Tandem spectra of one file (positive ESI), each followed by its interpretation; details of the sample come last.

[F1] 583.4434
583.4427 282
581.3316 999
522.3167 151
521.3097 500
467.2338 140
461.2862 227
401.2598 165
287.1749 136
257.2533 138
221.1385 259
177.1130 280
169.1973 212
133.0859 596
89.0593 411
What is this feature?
Best ion formula, uncertain: C30H63O10+. Much of the strong signal is not assigned to this ion. Eluted at 6.6 min.

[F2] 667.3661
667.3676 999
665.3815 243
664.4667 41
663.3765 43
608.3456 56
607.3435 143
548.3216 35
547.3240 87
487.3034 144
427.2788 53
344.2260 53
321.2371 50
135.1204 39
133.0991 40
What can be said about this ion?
Precursor loses C2H4O2 to 607.3435, C6H12O6 to 487.3034. No confident formula. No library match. Eluted at 6.7 min.

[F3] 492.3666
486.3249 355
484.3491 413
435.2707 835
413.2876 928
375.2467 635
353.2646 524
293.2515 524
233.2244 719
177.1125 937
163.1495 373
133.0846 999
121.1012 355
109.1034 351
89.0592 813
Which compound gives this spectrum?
Fragments with one fitting formula: 121.1012 C9H13+, 89.0592 C4H9O2+. No confident formula. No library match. Eluted at 6.8 min.

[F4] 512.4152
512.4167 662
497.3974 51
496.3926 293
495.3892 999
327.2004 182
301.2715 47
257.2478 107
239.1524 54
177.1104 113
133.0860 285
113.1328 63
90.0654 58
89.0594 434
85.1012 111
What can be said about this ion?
Tentatively Dodecylheptaglycol, CCCCCCCCCCCCOCCOCCOCCOCCOCCOCCOCCO or a related isomer (C26H54O8, [M+NH4]+). (p = 0.68). Eluted at 6.6 min.
Peaks: m/z 512.4167 precursor | m/z 495.3892 C26H55O8+ (NH3 lost) | m/z 327.2004 C14H31O8+ | m/z 257.2478 C16H33O2+ | m/z 133.0860 C6H13O3+ | m/z 113.1328 C8H17+ | m/z 89.0594 C4H9O2+ | m/z 85.1012 C6H13+
Ranked candidates for C26H54O8 [M+NH4]+: Dodecylheptaglycol, CCCCCCCCCCCCOCCOCCOCCOCCOCCOCCOCCO, p=68% | other, p=32%

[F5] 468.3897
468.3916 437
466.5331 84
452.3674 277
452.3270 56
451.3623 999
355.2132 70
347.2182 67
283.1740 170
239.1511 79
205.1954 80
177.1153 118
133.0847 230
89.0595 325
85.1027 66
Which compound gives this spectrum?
Tentatively Hexaethylene glycol monododecyl ether, CCCCCCCCCCCCOCCOCCOCCOCCOCCOCCO or a related isomer (C24H50O7, [M+NH4]+). (p = 0.66). Eluted at 6.6 min.
Peaks: m/z 468.3916 precursor | m/z 451.3623 C24H51O7+ (NH3 lost) | m/z 283.1740 C12H27O7+ | m/z 205.1954 C15H25+ | m/z 177.1153 C11H15NO+•
Ranked candidates for C24H50O7 [M+NH4]+: Hexaethylene glycol monododecyl ether, CCCCCCCCCCCCOCCOCCOCCOCCOCCOCCO, p=66% | other, p=34%

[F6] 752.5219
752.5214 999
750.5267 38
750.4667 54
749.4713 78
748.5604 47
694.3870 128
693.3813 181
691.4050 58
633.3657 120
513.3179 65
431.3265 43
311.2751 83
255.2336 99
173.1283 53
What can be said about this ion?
Best ion formula, uncertain: C42H75NO8P+. This scan alone may not settle the call. Eluted at 6.8 min.

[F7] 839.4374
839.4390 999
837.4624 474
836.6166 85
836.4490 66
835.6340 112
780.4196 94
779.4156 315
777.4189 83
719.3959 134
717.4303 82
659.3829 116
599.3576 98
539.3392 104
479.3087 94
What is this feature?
Best ion formula, uncertain: C41H68NaO16+. This scan alone may not settle the call. Eluted at 6.8 min.

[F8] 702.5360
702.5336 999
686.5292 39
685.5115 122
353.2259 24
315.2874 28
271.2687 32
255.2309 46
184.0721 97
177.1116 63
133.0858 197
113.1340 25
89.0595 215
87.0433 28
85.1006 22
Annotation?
Fragments with one fitting formula: 89.0595 C4H9O2+, 87.0433 C4H7O2+, 85.1006 C6H13+. No confident formula. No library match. Eluted at 6.9 min.

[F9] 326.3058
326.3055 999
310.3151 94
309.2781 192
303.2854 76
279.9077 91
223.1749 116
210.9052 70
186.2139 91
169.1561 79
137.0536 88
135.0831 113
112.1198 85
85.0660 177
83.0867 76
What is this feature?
Ion formula C20H40NO2+; adduct and structure open. Eluted at 6.9 min.

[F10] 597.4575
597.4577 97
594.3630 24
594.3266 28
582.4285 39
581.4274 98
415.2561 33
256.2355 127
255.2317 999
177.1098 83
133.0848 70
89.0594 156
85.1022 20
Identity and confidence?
Best ion formula, uncertain: C31H65O10+. This scan alone may not settle the call. (p = 0.88). Eluted at 6.9 min.
Peaks: m/z 597.4577 precursor | m/z 581.4274 C30H61O10+ (CH4 lost) | m/z 255.2317 C16H31O2+ | m/z 133.0848 C6H13O3+ | m/z 89.0594 C4H9O2+
Ranked candidates for C31H64O10 [M+H]+: CCCCCCCCCCCCCOCCOCCOCCOCCOCCOCCOCCOCCOCCO, p=11% | COCCCCCCC(OC)C(CCCCCCCCOCCOCCOCCOCCOCCOCCO)OC, p=8% | CCCCCCCC(CCCCC)OCCOCCOCCOCCOCCOCCOCCOCCOCCO, p=3% | other, p=78%

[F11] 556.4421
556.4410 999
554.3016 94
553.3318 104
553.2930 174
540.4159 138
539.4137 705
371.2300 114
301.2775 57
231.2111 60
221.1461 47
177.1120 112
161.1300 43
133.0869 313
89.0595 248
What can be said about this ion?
C28H62NO9+; most likely C28H58O9 as [M+NH4]+. No structure assigned. This scan alone may not settle the call. (p = 0.84). Eluted at 6.6 min.
Peaks: m/z 556.4410 precursor | m/z 539.4137 C28H59O9+ (NH3 lost) | m/z 231.2111 C17H27+ | m/z 177.1120 C8H17O4+ | m/z 89.0595 C4H9O2+
Ranked candidates for C28H58O9 [M+NH4]+: Octaethylene glycol monododecyl ether, CCCCCCCCCCCCOCCOCCOCCOCCOCCOCCOCCOCCO, p=40% | CCCCCCOCCOCCOCCOCCOCCOCCOCCOCCOCCCCCC, p=3% | other, p=57%

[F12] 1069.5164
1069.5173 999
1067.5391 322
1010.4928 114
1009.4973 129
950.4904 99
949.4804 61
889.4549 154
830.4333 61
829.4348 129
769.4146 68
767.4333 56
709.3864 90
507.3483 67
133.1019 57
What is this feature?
Best ion formula, uncertain: C51H82NaO22+. (p = 0.60). Eluted at 6.7 min.
Peaks: m/z 1069.5173 precursor | m/z 950.4904 C49H74O18+• | m/z 889.4549 C45H70NaO16+ | m/z 507.3483 C33H47O4+ | m/z 133.1019 C10H13+

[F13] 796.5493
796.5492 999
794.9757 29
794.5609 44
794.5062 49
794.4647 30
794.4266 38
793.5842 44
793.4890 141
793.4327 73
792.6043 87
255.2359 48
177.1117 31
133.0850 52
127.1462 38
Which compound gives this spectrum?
Best ion formula, uncertain: C44H79NO9P+. This spectrum alone may not be enough to confirm it. Eluted at 6.8 min.

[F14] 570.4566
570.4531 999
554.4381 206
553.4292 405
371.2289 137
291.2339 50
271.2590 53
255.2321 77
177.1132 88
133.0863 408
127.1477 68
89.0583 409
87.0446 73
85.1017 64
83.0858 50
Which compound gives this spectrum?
C29H64NO9+; most likely C29H60O9 as [M+NH4]+. No structure assigned. This scan alone may not settle the call. (p = 0.89). Eluted at 6.9 min.
Peaks: m/z 570.4531 precursor | m/z 553.4292 C29H61O9+ (NH3 lost) | m/z 371.2289 C16H35O9+ | m/z 255.2321 C16H31O2+ | m/z 133.0863 C6H13O3+ | m/z 127.1477 C9H19+ | m/z 87.0446 C4H7O2+ | m/z 85.1017 C6H13+ | m/z 83.0858 C6H11+

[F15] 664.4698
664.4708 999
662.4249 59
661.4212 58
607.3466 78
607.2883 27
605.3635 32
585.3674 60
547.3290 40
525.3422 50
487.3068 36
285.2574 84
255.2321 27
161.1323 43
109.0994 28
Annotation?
Fragments with one fitting formula: 161.1323 C12H17+. No confident formula. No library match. Eluted at 6.9 min.

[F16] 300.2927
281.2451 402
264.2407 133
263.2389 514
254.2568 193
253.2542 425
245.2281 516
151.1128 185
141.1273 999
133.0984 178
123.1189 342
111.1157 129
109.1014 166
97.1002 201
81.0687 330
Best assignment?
Fragments with one fitting formula: 97.1002 C7H13+. No confident formula. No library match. Eluted at 6.7 min.

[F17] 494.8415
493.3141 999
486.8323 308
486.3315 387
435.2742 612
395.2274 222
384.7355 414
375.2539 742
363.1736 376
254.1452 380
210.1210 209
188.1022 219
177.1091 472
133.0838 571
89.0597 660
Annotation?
Fragments with one fitting formula: 89.0597 C4H9O2+. No confident formula. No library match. Eluted at 6.8 min.

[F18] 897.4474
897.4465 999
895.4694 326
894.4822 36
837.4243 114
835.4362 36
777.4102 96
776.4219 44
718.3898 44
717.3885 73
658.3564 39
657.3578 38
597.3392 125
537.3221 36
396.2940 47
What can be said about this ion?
Best ion formula, uncertain: C43H70NaO18+. This scan alone may not settle the call. Eluted at 6.6 min.

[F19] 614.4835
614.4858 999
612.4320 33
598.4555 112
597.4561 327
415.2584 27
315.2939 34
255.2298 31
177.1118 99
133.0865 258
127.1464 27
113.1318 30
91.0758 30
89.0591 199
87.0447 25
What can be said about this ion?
Tentatively CCCCCCCCCCCCCOCCOCCOCCOCCOCCOCCOCCOCCOCCO or a related isomer (C31H64O10, [M+NH4]+). (p = 0.51). Eluted at 6.9 min.
Peaks: m/z 614.4858 precursor | m/z 597.4561 C31H65O10+ (NH3 lost) | m/z 255.2298 C16H31O2+ | m/z 177.1118 C8H17O4+ | m/z 133.0865 C6H13O3+ | m/z 113.1318 C8H17+ | m/z 91.0758 C4H11O2+ | m/z 89.0591 C4H9O2+ | m/z 87.0447 C4H7O2+
Ranked candidates for C31H64O10 [M+NH4]+: CCCCCCCCCCCCCOCCOCCOCCOCCOCCOCCOCCOCCOCCO, p=37% | CC(C)CCCCCCCCCCOCCOCCOCCOCCOCCOCCOCCOCCOCCO, p=6% | CCCCCCCCCCC(C)COCCOCCOCCOCCOCCOCCOCCOCCOCCO, p=4% | other, p=53%

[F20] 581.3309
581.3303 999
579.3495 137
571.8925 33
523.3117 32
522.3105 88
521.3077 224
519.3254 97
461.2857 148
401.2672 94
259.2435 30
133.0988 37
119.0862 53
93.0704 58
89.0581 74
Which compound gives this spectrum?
Best ion formula, uncertain: C31H49O10+. This scan alone may not settle the call. Eluted at 6.7 min.

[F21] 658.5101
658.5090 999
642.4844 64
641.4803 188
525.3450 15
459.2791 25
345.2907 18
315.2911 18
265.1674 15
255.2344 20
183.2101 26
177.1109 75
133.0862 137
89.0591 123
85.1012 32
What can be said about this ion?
Tentatively C13-Alcohol-10-ethoxylate, CCCCCCCCCCCCCOCCOCCOCCOCCOCCOCCOCCOCCOCCOCCO or a related isomer (C33H68O11, [M+NH4]+). (p = 0.52). Eluted at 6.9 min.
Peaks: m/z 658.5090 precursor | m/z 641.4803 C33H69O11+ (NH3 lost) | m/z 459.2791 C20H43O11+ | m/z 183.2101 C13H27+ | m/z 177.1109 C8H17O4+ | m/z 133.0862 C6H13O3+ | m/z 89.0591 C4H9O2+ | m/z 85.1012 C6H13+
Ranked candidates for C33H68O11 [M+NH4]+: C13-Alcohol-10-ethoxylate, CCCCCCCCCCCCCOCCOCCOCCOCCOCCOCCOCCOCCOCCOCCO, p=40% | CC(C)CCCCCCCCCCOCCOCCOCCOCCOCCOCCOCCOCCOCCOCCO, p=7% | other, p=53%

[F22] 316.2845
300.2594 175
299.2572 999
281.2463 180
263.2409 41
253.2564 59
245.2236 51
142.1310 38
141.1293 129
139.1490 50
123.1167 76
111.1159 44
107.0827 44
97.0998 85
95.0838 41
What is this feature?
Best ion formula, uncertain: C18H38NO3+. Another ion of the same compound would help confirm this. (p = 0.90). Eluted at 6.7 min.
Peaks: m/z 299.2572 C18H35O3+ (NH3 lost) | m/z 281.2463 C18H33O2+ (H2O + NH3 lost) | m/z 123.1167 C9H15+ | m/z 111.1159 C8H15+

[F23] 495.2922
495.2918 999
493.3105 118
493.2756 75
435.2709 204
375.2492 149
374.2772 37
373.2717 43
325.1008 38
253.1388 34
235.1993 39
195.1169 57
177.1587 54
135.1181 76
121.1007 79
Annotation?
Best ion formula, uncertain: C25H44NaO8+. Eluted at 6.7 min.

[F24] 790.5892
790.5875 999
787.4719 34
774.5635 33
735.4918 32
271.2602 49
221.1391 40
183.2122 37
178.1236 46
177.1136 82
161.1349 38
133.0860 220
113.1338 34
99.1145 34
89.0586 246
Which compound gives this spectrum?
Ion formula C39H84NO14+; adduct and structure open. Likely class: Organooxygen compounds. This scan alone may not settle the call. (p = 0.93). Eluted at 6.8 min.
Peaks: m/z 790.5875 precursor | m/z 221.1391 C10H21O5+ | m/z 177.1136 C11H15NO+• | m/z 133.0860 C6H13O3+ | m/z 89.0586 C4H9O2+

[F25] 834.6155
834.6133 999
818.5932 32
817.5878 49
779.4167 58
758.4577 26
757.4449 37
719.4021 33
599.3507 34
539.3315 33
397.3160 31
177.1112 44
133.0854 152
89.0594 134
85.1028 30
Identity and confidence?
Best ion formula, uncertain: C41H88NO15+. (p = 0.68). Eluted at 6.8 min.
Peaks: m/z 834.6133 precursor | m/z 817.5878 C41H85O15+ (NH3 lost) | m/z 177.1112 C8H17O4+ | m/z 133.0854 C6H13O3+ | m/z 89.0594 C4H9O2+

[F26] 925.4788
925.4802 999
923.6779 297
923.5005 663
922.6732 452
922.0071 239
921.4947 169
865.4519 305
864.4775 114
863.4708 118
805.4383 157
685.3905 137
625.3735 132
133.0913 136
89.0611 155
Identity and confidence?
Best ion formula, uncertain: C45H74NaO18+. This scan alone may not settle the call. Eluted at 6.8 min.

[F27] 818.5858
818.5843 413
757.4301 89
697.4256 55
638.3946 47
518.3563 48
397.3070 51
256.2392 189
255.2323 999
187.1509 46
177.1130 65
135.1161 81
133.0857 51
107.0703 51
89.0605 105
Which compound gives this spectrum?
Tentatively CCCCCCCCCCCCCC(=O)OCCOCCOCCOCCOCCOCCOCCOCCOCCOCCOCCOCCOCCO or a related isomer (C40H80O15, [M+NH4]+). This scan alone may not settle the call. (p = 0.61). Eluted at 6.8 min.
Peaks: m/z 818.5843 precursor | m/z 397.3070 C27H41O2+ | m/z 255.2323 C16H31O2+ | m/z 135.1161 C10H15+ | m/z 133.0857 C6H13O3+ | m/z 107.0703 C4H11O3+ | m/z 89.0605 C4H9O2+
Ranked candidates for C40H80O15 [M+NH4]+: CCCCCCCCCCCCCC(=O)OCCOCCOCCOCCOCCOCCOCCOCCOCCOCCOCCOCCOCCO, p=61% | other, p=39%

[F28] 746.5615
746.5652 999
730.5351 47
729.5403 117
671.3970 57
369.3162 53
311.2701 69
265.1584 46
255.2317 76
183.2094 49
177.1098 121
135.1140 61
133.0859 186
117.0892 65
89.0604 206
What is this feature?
Best ion formula, uncertain: C37H80NO13+. This scan alone may not settle the call. Eluted at 6.8 min.

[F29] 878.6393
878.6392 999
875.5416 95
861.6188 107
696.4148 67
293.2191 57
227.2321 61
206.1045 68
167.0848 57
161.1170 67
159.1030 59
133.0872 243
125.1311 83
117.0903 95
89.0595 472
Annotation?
Best ion formula, uncertain: C43H92NO16+. This scan alone may not settle the call. Eluted at 6.8 min.

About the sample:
Sample origin: Homo sapiens
Acquired on: maXis
Study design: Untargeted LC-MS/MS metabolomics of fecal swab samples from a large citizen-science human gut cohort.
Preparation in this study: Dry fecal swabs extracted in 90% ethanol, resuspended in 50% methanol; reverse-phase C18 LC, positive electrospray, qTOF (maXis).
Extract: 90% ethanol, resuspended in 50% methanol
Material: feces
Dataset: AmericanGut3K dataset
Repository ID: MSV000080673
